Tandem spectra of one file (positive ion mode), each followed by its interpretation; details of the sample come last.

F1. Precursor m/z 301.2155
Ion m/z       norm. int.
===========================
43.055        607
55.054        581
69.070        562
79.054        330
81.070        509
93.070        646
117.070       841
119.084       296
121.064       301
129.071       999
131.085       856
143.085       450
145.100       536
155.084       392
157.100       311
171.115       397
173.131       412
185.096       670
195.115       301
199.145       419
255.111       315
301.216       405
Composition C20H29O2+; not identified further. Confidence 0.99.
Assigned peaks: 301.216 C20H29O2+ precursor | 185.096 C13H13O+ (C7H16O lost) | 145.100 C11H13+ (C9H16O2 lost) | 143.085 C11H11+ (C9H18O2 lost) | 131.085 C10H11+ (C10H18O2 lost) | 121.064 C8H9O+ (C12H20O lost) | 117.070 C9H9+ (C11H20O2 lost) | 93.070 C7H9+ | 81.070 C6H9+ | 79.054 C6H7+ | 69.070 C5H9+ | 55.054 C4H7+ | 43.055 C3H7+

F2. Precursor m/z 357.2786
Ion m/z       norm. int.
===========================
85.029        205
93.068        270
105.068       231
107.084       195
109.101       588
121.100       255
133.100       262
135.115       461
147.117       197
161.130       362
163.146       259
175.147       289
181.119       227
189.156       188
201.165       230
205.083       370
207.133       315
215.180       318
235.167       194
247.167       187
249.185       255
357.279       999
Composition C24H37O2+; not identified further.

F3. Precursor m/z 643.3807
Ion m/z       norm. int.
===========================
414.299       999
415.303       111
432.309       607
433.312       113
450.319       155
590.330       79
[M+NH4]+ of C32H51NO11; a weak lead is Glycochenodeoxycholic acid 3-glucuronide, CC(CCC(=O)NCC(=O)O)C1CCC2C3C(O)CC4CC(OC5OC(C(=O)O)C(O)C(O)C5O)CCC4(C)C3CCC12C or something close to it. Likely class: Steroids and steroid derivatives. Confidence 0.50.
Structure candidates for C32H51NO11 [M+NH4]+, most likely first: Glycochenodeoxycholic acid 3-glucuronide, CC(CCC(=O)NCC(=O)O)C1CCC2C3C(O)CC4CC(OC5OC(C(=O)O)C(O)C(O)C5O)CCC4(C)C3CCC12C 50% | CC(CCC(=O)NCC(=O)O)C1CCC2C3CCC4CC(OC5OC(C(=O)O)C(O)C(O)C5O)CCC4(C)C3CC(O)C12C (in silico) 3% | something else 47%
Assigned peaks: 590.330 C32H48NO9+ (2 H2O + NH3 lost) | 450.319 C26H44NO5+ (C6H11NO6 lost) | 432.309 C26H42NO4+ | 414.299 C26H40NO3+

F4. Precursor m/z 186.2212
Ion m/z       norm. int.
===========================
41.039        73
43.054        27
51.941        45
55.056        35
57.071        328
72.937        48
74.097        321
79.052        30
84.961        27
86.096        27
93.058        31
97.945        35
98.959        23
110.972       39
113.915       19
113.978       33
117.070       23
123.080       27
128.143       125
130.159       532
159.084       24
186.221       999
Ion formula probably C12H28N+. The call may need more than this one scan. Confidence 0.84.
Assigned peaks: 186.221 C12H28N+ precursor | 130.159 C8H20N+ (C4H8 lost) | 128.143 C8H18N+ (C4H10 lost) | 86.096 C5H12N+ (C7H16 lost) | 74.097 C4H12N+ (C8H16 lost) | 57.071 C4H9+ (C8H19N lost) | 43.054 C3H7+ (C9H21N lost) | 41.039 C3H5+ (C9H23N lost)

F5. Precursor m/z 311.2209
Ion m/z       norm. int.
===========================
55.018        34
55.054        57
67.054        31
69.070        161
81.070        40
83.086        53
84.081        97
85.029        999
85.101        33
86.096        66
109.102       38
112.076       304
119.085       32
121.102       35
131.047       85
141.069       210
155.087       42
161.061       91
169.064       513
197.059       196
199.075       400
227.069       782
Ion formula probably C18H31O4+. The call may need more than this one scan.

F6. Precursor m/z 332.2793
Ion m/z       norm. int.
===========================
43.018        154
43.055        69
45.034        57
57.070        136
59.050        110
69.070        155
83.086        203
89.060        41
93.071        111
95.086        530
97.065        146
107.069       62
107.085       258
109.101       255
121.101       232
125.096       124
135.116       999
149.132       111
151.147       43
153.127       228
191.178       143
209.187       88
C18H38NO4+; most likely C18H34O4 as [M+NH4]+. No structure assigned. Confidence 0.88.
Structure candidates for C18H34O4 [M+NH4]+, most likely first: CC(C)CC(C)(C#CC(C)(CC(C)C)OCCO)OCCO 29% | something else 71%
Assigned peaks: 153.127 C10H17O+ (C8H21NO3 lost) | 151.147 C11H19+ (C7H19NO4 lost) | 149.132 C11H17+ (C7H21NO4 lost) | 135.116 C10H15+ (C8H23NO4 lost) | 125.096 C8H13O+ | 121.101 C9H13+ | 109.101 C8H13+ | 107.085 C8H11+ | 107.069 C4H11O3+ | 97.065 C6H9O+ | 95.086 C7H11+ | 93.071 C7H9+ | 83.086 C6H11+ | 69.070 C5H9+ | 59.050 C3H7O+ | 57.070 C4H9+ | 45.034 C2H5O+ | 43.055 C3H7+ | 43.018 C2H3O+

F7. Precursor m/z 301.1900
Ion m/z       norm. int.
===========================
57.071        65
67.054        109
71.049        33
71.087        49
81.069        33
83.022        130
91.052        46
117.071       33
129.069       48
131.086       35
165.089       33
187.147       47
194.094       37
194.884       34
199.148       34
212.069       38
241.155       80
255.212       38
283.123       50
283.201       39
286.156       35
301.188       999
Small ions: 81.069 C6H9+, 71.049 C4H7O+, 67.054 C5H7+. No formula scored well. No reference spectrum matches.

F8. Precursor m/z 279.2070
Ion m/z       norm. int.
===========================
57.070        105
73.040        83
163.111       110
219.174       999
C16H27N2O2+; most likely C16H26N2O2 as [M+H]+. No structure assigned. Likely class: Benzene and substituted derivatives. Confidence 0.78.
Structure candidates for C16H26N2O2 [M+H]+, most likely first: CN(Cc1cc(C(C)(C)C)c(O)c(C(C)(C)C)c1)N=O (in silico) 14% | (3,5-ditert-butyl-4-hydroxyphenyl)methylurea, CC(C)(C)c1cc(CNC(N)=O)cc(C(C)(C)C)c1O 11% | something else 75%
Assigned peaks: 219.174 C15H23O+ (CH4N2O lost) | 163.111 C11H15O+ (C5H12N2O lost) | 73.040 C2H5N2O+ | 57.070 C4H9+

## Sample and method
Source: Homo sapiens
Instrument: 6545 Q-TOF LC/MS
Dataset: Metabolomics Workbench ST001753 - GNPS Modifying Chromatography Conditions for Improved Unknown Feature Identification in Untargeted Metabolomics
